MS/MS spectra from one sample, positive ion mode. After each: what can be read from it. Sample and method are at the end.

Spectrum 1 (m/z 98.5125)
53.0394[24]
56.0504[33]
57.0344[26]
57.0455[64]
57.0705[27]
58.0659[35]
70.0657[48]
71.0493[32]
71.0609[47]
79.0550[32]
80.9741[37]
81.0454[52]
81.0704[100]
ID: Not annotated.

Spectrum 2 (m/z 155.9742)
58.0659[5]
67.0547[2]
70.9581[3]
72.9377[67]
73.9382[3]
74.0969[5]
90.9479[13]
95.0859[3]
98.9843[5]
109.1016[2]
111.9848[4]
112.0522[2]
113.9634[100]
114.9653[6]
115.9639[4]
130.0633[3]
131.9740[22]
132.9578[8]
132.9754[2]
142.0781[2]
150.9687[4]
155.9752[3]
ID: Reads as inorganic or metal-containing ion.

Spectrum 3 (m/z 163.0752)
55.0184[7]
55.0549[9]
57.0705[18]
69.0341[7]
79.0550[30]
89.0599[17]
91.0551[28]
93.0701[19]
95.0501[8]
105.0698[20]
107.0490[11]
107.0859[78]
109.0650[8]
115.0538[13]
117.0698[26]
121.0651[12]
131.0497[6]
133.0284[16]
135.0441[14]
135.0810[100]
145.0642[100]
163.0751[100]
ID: Ion formula C10H11O2+; adduct and structure open.
Peaks: m/z 163.0751 C10H11O2+ precursor | m/z 135.0810 C9H11O+ (CO lost) | m/z 135.0441 C8H7O2+ (C2H4 lost) | m/z 133.0284 C8H5O2+ (C2H6 lost) | m/z 131.0497 C9H7O+ (CH4O lost) | m/z 121.0651 C8H9O+ (C2H2O lost) | m/z 117.0698 C9H9+ (CH2O2 lost) | m/z 115.0538 C9H7+ (CH4O2 lost) | m/z 109.0650 C7H9O+ (C3H2O lost) | m/z 107.0859 C8H11+ (C2O2 lost) | m/z 107.0490 C7H7O+ (C3H4O lost) | m/z 105.0698 C8H9+ (C2H2O2 lost) | m/z 95.0501 C6H7O+ (C4H4O lost) | m/z 93.0701 C7H9+ (C3H2O2 lost) | m/z 91.0551 C7H7+ (C3H4O2 lost) | m/z 79.0550 C6H7+ (C4H4O2 lost) | m/z 69.0341 C4H5O+ (C6H6O lost) | m/z 55.0549 C4H7+ (C6H4O2 lost) | m/z 55.0184 C3H3O+ (C7H8O lost)

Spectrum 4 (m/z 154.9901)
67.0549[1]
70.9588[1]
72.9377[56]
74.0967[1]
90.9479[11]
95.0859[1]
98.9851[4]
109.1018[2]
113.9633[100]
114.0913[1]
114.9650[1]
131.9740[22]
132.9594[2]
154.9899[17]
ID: Reads as inorganic or metal-containing ion.

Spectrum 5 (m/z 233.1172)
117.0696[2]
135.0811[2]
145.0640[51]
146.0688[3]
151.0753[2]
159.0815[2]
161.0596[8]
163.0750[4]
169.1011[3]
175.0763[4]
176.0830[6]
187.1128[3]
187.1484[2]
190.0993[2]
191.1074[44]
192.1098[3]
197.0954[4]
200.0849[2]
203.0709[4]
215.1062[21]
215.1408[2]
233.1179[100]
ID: C14H17O3+; most likely C14H16O3 as [M+H]+. No structure assigned.

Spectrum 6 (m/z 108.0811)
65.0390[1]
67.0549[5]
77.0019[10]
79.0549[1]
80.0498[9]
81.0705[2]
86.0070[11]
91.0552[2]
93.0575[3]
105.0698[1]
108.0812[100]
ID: Ion formula C7H10N+; adduct and structure open. This scan alone may not settle the call.
Peaks: m/z 108.0812 C7H10N+ precursor | m/z 93.0575 C6H7N+• | m/z 91.0552 C7H7+ (NH3 lost) | m/z 81.0705 C6H9+ (HCN lost) | m/z 80.0498 C5H6N+ (C2H4 lost) | m/z 79.0549 C6H7+ (CH3N lost) | m/z 67.0549 C5H7+ (C2H3N lost) | m/z 65.0390 C5H5+ (C2H5N lost)

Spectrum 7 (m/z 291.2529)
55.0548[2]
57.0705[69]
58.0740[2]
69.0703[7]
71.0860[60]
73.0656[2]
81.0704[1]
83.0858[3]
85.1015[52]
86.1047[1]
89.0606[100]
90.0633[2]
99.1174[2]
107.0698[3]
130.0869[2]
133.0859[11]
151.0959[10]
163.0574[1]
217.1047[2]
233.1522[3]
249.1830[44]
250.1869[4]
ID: Tentatively 2-[2-(2-decoxyethoxy)ethoxy]ethanol, CCCCCCCCCCOCCOCCOCCO or a related isomer (C16H34O4, [M+H]+).
Peaks: m/z 85.1015 C6H13+ | m/z 71.0860 C5H11+ | m/z 69.0703 C5H9+ | m/z 57.0705 C4H9+
Ranked candidates for C16H34O4 [M+H]+: 2-[2-(2-decoxyethoxy)ethoxy]ethanol, CCCCCCCCCCOCCOCCOCCO 53% | 2-[2-(2-decan-2-yloxyethoxy)ethoxy]ethanol, CCCCCCCCC(C)OCCOCCOCCO 4% | none of these 43%

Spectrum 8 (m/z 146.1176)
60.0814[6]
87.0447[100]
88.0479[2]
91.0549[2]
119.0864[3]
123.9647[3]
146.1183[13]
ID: [M]+ of C7H16NO2, probably Acetylcholine, CC(=O)OCC[N+](C)(C)C.
Peaks: m/z 146.1183 C7H16NO2+ precursor | m/z 87.0447 C4H7O2+ from *CCOC(C)=O | m/z 60.0814 C3H10N+ protonated trimethylamine
Ranked candidates for C7H16NO2 [M]+: Acetylcholine, CC(=O)OCC[N+](C)(C)C 71% | Deoxycarnitine, C[N+](C)(C)CCCC(=O)O 5% | none of these 24%

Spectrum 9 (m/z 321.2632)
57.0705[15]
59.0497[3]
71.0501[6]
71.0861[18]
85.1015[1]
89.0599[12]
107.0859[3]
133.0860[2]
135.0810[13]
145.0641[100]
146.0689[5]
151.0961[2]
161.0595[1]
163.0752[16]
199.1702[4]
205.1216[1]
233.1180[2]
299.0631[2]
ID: Best ion formula, uncertain: C17H37O5+. This ion alone may not settle the call.

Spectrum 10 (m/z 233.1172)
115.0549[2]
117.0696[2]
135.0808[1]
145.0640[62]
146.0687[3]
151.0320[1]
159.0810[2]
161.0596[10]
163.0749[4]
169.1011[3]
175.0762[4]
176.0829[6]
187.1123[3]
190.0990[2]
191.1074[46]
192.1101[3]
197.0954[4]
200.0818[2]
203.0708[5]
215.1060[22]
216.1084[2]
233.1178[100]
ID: C14H17O3+; most likely C14H16O3 as [M+H]+. No structure assigned.

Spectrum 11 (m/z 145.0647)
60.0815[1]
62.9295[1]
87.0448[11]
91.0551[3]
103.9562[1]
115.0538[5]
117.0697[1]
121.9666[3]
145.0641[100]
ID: Ion formula C10H9O+; adduct and structure open.

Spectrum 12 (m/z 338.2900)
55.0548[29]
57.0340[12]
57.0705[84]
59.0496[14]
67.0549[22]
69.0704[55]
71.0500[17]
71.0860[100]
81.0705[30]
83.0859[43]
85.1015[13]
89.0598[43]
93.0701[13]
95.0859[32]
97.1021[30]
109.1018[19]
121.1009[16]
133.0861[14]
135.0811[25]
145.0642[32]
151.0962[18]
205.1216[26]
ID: C17H40NO5+; most likely C17H36O5 as [M+NH4]+. No structure assigned.
Peaks: m/z 151.0962 C6H15O4+ (C11H25NO lost) | m/z 135.0811 C9H11O+ | m/z 121.1009 C9H13+ | m/z 109.1018 C8H13+ | m/z 97.1021 C7H13+ | m/z 95.0859 C7H11+ | m/z 93.0701 C7H9+ | m/z 85.1015 C6H13+ | m/z 83.0859 C6H11+ | m/z 81.0705 C6H9+ | m/z 71.0860 C5H11+ | m/z 71.0500 C4H7O+ | m/z 69.0704 C5H9+ | m/z 67.0549 C5H7+ | m/z 59.0496 C3H7O+ | m/z 57.0705 C4H9+ | m/z 57.0340 C3H5O+ | m/z 55.0548 C4H7+

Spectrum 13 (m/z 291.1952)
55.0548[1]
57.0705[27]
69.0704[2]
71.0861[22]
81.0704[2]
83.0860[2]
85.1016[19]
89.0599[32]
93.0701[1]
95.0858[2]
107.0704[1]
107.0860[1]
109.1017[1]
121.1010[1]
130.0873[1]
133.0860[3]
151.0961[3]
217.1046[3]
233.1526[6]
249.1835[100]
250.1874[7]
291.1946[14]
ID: Ion formula C18H27O3+; adduct and structure open.
Peaks: m/z 291.1946 C18H27O3+ precursor | m/z 85.1016 C6H13+ | m/z 71.0861 C5H11+ | m/z 57.0705 C4H9+

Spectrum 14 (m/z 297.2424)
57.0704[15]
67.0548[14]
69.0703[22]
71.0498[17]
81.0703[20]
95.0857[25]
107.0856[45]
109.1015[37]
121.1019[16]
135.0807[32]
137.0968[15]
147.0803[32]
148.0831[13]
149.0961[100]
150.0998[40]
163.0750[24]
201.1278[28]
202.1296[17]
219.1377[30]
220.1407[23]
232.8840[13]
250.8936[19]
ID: C18H33O3+; most likely C18H32O3 as [M+H]+. No structure assigned.
Peaks: m/z 149.0961 C10H13O+ (C8H20O2 lost) | m/z 147.0803 C10H11O+ (C8H22O2 lost) | m/z 137.0968 C9H13O+ (C9H20O2 lost) | m/z 135.0807 C9H11O+ (C9H22O2 lost) | m/z 121.1019 C9H13+ (C9H20O3 lost) | m/z 109.1015 C8H13+ (C10H20O3 lost) | m/z 107.0856 C8H11+ (C10H22O3 lost) | m/z 95.0857 C7H11+ | m/z 81.0703 C6H9+ | m/z 71.0498 C4H7O+ | m/z 69.0703 C5H9+ | m/z 67.0548 C5H7+ | m/z 57.0704 C4H9+

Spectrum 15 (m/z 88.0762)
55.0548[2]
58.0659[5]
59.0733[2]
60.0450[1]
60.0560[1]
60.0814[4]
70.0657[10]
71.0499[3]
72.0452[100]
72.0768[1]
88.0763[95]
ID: C4H10NO+; most likely C4H9NO as [M+H]+. No structure assigned.
Peaks: m/z 88.0763 C4H10NO+ precursor | m/z 72.0452 C3H6NO+ (CH4 lost) | m/z 70.0657 C4H8N+ (H2O lost) | m/z 60.0814 C3H10N+ (CO lost) | m/z 58.0659 C3H8N+ (CH2O lost)
Ranked candidates for C4H9NO [M+H]+: Dimethylacetamide, CC(=O)N(C)C 34% | Butyramide, CCCC(N)=O 14% | Isobutyramide, CC(C)C(N)=O 11% | 3-aminobut-3-en-1-ol, C=C(N)CCO 4% | 3-iminobutan-1-ol, CC(=N)CCO 4% | none of these 33%

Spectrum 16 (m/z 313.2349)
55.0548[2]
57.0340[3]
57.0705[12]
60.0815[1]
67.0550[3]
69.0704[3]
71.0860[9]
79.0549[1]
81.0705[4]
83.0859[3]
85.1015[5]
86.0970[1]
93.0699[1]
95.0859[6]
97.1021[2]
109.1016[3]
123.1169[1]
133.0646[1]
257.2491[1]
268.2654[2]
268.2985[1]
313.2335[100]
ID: Candidate ion formulas, none certain: C16H34NaO4+ (score 0.14, explains 76%). Small ions: 109.1016 C8H13+, 95.0859 C7H11+, 93.0699 C7H9+, 85.1015 C6H13+, 83.0859 C6H11+, 81.0705 C6H9+, 71.0860 C5H11+, 69.0704 C5H9+, 57.0705 C4H9+, 57.0340 C3H5O+, 55.0548 C4H7+.

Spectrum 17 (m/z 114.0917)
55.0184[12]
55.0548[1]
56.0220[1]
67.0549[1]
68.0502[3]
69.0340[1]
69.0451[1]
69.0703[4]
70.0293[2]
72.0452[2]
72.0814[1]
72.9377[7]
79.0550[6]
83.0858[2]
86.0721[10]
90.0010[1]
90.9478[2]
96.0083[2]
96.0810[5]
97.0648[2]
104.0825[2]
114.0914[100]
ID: [M+H]+ of C6H11NO; best candidate, uncertain: Caprolactam, OC1=NCCCCC1.
Peaks: m/z 114.0914 C6H12NO+ precursor | m/z 97.0648 C6H9O+ (NH3 lost) | m/z 96.0810 C6H10N+ (H2O lost) | m/z 79.0550 C6H7+ (H2O + NH3 lost) | m/z 72.0814 C4H10N+ (C2H2O lost) | m/z 72.0452 C3H6NO+ (C3H6 lost) | m/z 70.0293 C3H4NO+ (C3H8 lost) | m/z 69.0703 C5H9+ (CH3NO lost) | m/z 69.0340 C4H5O+ (C2H7N lost) | m/z 68.0502 C4H6N+ (C2H6O lost) | m/z 67.0549 C5H7+ (CH5NO lost) | m/z 55.0548 C4H7+ (C2H5NO lost) | m/z 55.0184 C3H3O+ (C3H9N lost)
Ranked candidates: Caprolactam, OC1=NCCCCC1 as [M+H]+ 65% | Aminocaproic acid, NCCCCCC(=O)O as [M+H-H2O]+ 4% | none of these 31%

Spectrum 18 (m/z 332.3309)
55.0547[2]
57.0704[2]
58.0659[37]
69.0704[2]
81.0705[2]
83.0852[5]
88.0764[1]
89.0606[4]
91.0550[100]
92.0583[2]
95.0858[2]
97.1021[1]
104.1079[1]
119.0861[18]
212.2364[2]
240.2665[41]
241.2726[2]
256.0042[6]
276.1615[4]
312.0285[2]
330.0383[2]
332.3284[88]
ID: Small ions: 119.0861 C9H11+, 91.0550 C7H7+. Commonly read as 91.0550 (benzyl or tropylium), though other structures fit.

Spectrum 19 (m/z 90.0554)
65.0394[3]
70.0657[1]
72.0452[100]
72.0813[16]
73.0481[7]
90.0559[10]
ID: C3H8NO2+; most likely C3H7NO2 as [M+H]+. No structure assigned.
Peaks: m/z 90.0559 C3H8NO2+ precursor | m/z 72.0452 C3H6NO+ (H2O lost)
Ranked candidates for C3H7NO2 [M+H]+: Alanine, CC(N)C(=O)O 13% | 1-amino-1-hydroxypropan-2-one, CC(=O)C(N)O 4% | none of these 83%

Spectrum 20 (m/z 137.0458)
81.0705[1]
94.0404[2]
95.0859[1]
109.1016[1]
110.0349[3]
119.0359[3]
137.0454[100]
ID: [M+H]+ of C5H4N4O; best candidate, uncertain: Hypoxanthine, Oc1ncnc2nc[nH]c12.
Peaks: m/z 137.0454 C5H5N4O+ precursor | m/z 119.0359 C5H3N4+ (H2O lost) | m/z 110.0349 C4H4N3O+ (HCN lost) | m/z 94.0404 C4H4N3+ (HNCO lost)
Ranked candidates for C5H4N4O [M+H]+: Hypoxanthine, Oc1ncnc2nc[nH]c12 68% | Allopurinol, Oc1ncnc2n[nH]cc12 7% | none of these 25%

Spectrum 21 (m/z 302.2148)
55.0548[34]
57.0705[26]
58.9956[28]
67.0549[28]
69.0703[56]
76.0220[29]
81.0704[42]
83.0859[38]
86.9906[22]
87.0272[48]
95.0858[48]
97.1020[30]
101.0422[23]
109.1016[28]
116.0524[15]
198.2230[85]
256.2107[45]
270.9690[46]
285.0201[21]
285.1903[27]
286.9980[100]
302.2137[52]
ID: Losses from the precursor: NH3 to 285.1903, CH2O2 to 256.2107. Small ions: 109.1016 C8H13+, 95.0858 C7H11+, 83.0859 C6H11+, 81.0704 C6H9+, 69.0703 C5H9+, 67.0549 C5H7+, 57.0705 C4H9+, 55.0548 C4H7+.

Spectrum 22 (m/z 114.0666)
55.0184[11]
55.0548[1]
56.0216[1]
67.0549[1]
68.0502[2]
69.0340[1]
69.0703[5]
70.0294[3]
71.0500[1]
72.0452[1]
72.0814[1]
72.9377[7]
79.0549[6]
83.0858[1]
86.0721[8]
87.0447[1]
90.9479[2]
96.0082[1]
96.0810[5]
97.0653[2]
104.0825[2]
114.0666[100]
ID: C4H8N3O+; most likely C4H7N3O as [M+H]+. No structure assigned.

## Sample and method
Study organism: Rattus norvegicus
Acquired on: Thermo Q Exactive HF-X Orbitrap
Method: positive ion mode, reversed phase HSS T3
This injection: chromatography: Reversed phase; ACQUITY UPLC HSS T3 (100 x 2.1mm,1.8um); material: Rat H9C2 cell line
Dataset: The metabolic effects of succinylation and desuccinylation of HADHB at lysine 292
